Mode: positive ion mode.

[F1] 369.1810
83.0502 11 C5H7O+
175.0158 6
227.0471 3
257.0587 11
313.1194 100 C17H17N2O4+
352.2777 3
369.1824 69 C21H25N2O4+ (precursor)
Annotation: Best ion formula, uncertain: C21H25N2O4+. Estimated probability 0.73. tR 48 s.

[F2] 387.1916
83.0499 3
105.0698 2
175.0149 34
227.0476 3
231.0775 5 C12H11N2O3+
275.0664 10 C13H11N2O5+
313.1183 8 C17H17N2O4+
314.1226 25
331.1304 91 C17H19N2O5+
370.1847 39
387.1940 100 C21H27N2O5+ (precursor)
Annotation: Best ion formula, uncertain: C21H27N2O5+. Another ion of the same compound would help confirm this. Estimated probability 0.66. tR 48 s.

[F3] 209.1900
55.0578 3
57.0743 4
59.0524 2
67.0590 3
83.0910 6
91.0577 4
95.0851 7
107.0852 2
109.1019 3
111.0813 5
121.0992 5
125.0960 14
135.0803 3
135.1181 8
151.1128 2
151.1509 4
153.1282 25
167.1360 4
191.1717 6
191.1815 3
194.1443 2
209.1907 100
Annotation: Ion formula C14H25O+; adduct and structure open. tR 50 s.

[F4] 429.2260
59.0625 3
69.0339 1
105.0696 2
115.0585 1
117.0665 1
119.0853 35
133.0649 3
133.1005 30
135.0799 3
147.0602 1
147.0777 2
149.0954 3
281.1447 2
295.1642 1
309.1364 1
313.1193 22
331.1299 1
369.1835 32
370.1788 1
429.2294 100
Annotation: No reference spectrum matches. No formula scored well. By mass alone: 119.0853 C9H11+, 105.0696 C8H9+. tR 51 s.

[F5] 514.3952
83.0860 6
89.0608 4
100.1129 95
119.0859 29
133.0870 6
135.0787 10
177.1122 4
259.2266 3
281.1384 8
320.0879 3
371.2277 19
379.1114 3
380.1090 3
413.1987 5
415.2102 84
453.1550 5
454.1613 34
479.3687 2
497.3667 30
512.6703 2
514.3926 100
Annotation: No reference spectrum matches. No formula scored well. By mass alone: 119.0859 C9H11+, 100.1129 C6H14N+, 83.0860 C6H11+. tR 52 s.

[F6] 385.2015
105.0720 2
133.0642 100 C9H9O+
171.1169 2
235.1326 2
251.1272 70 C14H19O4+
367.1891 2
385.2014 18 C23H29O5+ (precursor)
Annotation: Ion C23H29O5+, likely [M+H]+ of C23H28O5; structure open. Estimated probability 0.86. tR 56 s.

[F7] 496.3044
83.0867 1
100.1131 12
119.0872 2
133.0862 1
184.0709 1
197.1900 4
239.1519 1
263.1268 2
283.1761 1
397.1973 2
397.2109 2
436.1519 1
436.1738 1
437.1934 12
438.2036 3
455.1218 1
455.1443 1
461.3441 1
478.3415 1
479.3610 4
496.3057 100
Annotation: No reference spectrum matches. No formula scored well. By mass alone: 100.1131 C6H14N+, 83.0867 C6H11+. tR 56 s.

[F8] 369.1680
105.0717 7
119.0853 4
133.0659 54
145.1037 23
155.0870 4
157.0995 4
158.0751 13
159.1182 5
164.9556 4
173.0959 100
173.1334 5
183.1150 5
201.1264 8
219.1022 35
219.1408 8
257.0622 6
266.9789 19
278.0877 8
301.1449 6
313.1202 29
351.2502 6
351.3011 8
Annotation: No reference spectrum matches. Candidate ion formulas, none certain: C14H29N2O7S+ (score 0.10, explains 67%). By mass alone: 173.1334 C13H17+. tR 58 s.

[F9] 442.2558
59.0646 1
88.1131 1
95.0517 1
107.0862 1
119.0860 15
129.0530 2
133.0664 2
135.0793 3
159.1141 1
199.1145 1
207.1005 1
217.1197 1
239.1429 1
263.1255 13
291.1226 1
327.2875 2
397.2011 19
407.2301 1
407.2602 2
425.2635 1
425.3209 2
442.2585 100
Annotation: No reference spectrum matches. No formula scored well. Losses from the precursor: C2H7N to 397.2011. By mass alone: 119.0860 C9H11+, 88.1131 C5H14N+. tR 59 s.

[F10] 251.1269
77.0462 2
81.0699 2
103.0485 3
105.0689 15 C8H9+
119.0859 2
121.0266 4
133.0642 100 C9H9O+
135.0791 2
149.0223 22 C8H5O3+
177.0517 4
181.0883 3
205.1254 4
232.9861 5
251.1265 30 C14H19O4+ (precursor)
Annotation: Best ion formula, uncertain: C14H19O4+. The call may need more than this one scan. Estimated probability 0.66. tR 60 s.

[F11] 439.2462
83.0495 2
111.0437 3
119.0852 100 C9H11+
133.0652 15 C9H9O+
171.1075 3
177.0861 2
181.0988 4
261.1130 59 C15H17O4+
263.1193 2
277.1090 5 C15H17O5+
305.1733 10 C18H25O4+
338.2157 4
379.1175 4
421.2093 3
439.2506 64 C27H35O5+ (precursor)
Annotation: Best ion formula, uncertain: C27H35O5+. Estimated probability 0.57. tR 61 s.

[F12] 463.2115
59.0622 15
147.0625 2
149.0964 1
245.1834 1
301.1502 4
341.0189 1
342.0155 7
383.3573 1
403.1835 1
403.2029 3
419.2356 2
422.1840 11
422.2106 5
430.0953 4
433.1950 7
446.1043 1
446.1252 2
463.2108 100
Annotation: Best ion formula, uncertain: C24H29FN4NaO3+. Another ion of the same compound would help confirm this. tR 61 s.

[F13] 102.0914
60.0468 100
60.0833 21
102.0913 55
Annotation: Best ion formula, uncertain: C5H12NO+. tR 66 s.

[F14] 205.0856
65.0394 3
101.0160 2
102.9980 5
103.0064 7
105.0704 2
118.0883 11
118.1022 3
121.0268 6
121.0376 5
124.0830 5
135.1122 6
145.0075 21
149.0235 100 C8H5O3+
159.0804 3
163.0157 8
163.9661 8
186.9890 4
188.1198 4
205.0836 10 C12H13O3+ (precursor)
Annotation: Ion formula C12H13O3+; adduct and structure open. This scan alone may not settle the call. Estimated probability 0.97. tR 66 s.
Chance of each structure for C12H14O4 [M+H-H2O]+: Monobutyl phthalate, CCCCOC(=O)c1ccccc1C(=O)O (30%); none of these (70%)

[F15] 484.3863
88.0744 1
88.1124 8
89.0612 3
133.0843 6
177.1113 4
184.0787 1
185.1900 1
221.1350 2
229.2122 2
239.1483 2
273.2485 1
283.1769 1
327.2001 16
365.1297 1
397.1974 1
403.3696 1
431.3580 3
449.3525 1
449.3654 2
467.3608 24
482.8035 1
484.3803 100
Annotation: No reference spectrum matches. No formula scored well. Losses from the precursor: NH3 to 467.3608. By mass alone: 88.1124 C5H14N+. tR 67 s.

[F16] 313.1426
59.0630 3
91.0541 62 C7H7+
133.0668 3
145.0943 4
149.0233 100 C8H5O3+
159.0770 2
159.1167 2
170.1202 3
205.0818 18
205.0943 6
212.1286 5
215.1469 8
271.9384 2
295.2275 3
296.1614 3
296.1712 4
296.2623 9
313.1433 32 C19H21O4+ (precursor)
Annotation: Likely Benzyl butyl phthalate, CCCCOC(=O)c1ccccc1C(=O)OCc1ccccc1 or a close isomer (C19H20O4, [M+H]+). This scan alone may not settle the call. Estimated probability 0.85. tR 68 s.
Chance of each structure for C19H20O4 [M+H]+: Benzyl butyl phthalate, CCCCOC(=O)c1ccccc1C(=O)OCc1ccccc1 (85%); none of these (15%)

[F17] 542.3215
86.0974 1
104.1077 1
146.9818 9 C2H5NaO4P+
184.0728 4
337.2740 11
359.2559 3
483.2472 38 C23H41NaO7P+
524.3157 2
525.1791 1
540.6000 1
542.3201 100 C26H50NNaO7P+ (precursor)
Annotation: Ion C26H50NNaO7P+, likely [M+Na]+ of C26H50NO7P; structure open. Likely class: Glycerophospholipids. Estimated probability 0.95. tR 69 s.

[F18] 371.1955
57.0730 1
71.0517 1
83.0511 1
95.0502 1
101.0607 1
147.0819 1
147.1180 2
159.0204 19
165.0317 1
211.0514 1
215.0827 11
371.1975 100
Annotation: Likely metal adduct ion. Estimated probability 0.51. tR 78 s.

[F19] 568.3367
86.0978 1
104.1081 5 C5H14NO+
125.0005 1
146.9823 1
184.0734 22 C5H15NO4P+
385.2711 1
508.2501 1
509.2557 6
550.3271 11 C30H49NO6P+
566.5308 1
568.3367 100 C30H51NO7P+ (precursor)
Annotation: Likely the lipid LPC 22:6 (C30H50NO7P, [M+H]+). Estimated probability 0.72. tR 85 s.

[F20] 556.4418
89.0607 5 C4H9O2+
104.1066 1
133.0860 10 C6H13O3+
177.1112 7 C8H17O4+
184.0727 2
185.0770 1
221.1365 2
265.1665 1
283.1760 1
327.2022 2 C14H31O8+
371.2270 42 C16H35O9+
480.3345 2
497.3401 5
498.3451 30
526.3044 4
526.8091 1
539.4140 8 C28H59O9+
556.4402 100 C28H62NO9+ (precursor)
Annotation: Tentatively Octaethylene glycol monododecyl ether, CCCCCCCCCCCCOCCOCCOCCOCCOCCOCCOCCOCCO or a related isomer (C28H58O9, [M+NH4]+). Estimated probability 0.60. tR 94 s.
Chance of each structure for C28H58O9 [M+NH4]+: Octaethylene glycol monododecyl ether, CCCCCCCCCCCCOCCOCCOCCOCCOCCOCCOCCOCCO (60%); CCCCCCCCCCC(C)OCCOCCOCCOCCOCCOCCOCCOCCO (in silico) (4%); none of these (36%)

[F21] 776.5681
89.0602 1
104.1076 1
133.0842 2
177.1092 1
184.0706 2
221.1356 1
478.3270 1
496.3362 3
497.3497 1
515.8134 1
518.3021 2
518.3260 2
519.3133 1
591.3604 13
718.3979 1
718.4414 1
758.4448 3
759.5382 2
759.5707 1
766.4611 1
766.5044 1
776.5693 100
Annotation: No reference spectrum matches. No formula scored well. By mass alone: 104.1076 C5H14NO+, 89.0602 C4H9O2+. tR 95 s.

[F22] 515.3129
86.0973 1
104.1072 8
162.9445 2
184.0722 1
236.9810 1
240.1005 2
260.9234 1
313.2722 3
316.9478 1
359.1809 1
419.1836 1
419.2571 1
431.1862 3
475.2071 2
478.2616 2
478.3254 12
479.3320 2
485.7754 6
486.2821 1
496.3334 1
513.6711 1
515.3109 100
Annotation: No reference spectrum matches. No formula scored well. By mass alone: 104.1072 C5H14NO+, 86.0973 C5H12N+. Commonly read as 104.1072 (choline), though other structures fit. tR 96 s.

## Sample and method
Species: Mus musculus
Treatment: high-fat diet
Time: 16 weeks of age
Strain: C57BL/6
Material: plasma
Dataset: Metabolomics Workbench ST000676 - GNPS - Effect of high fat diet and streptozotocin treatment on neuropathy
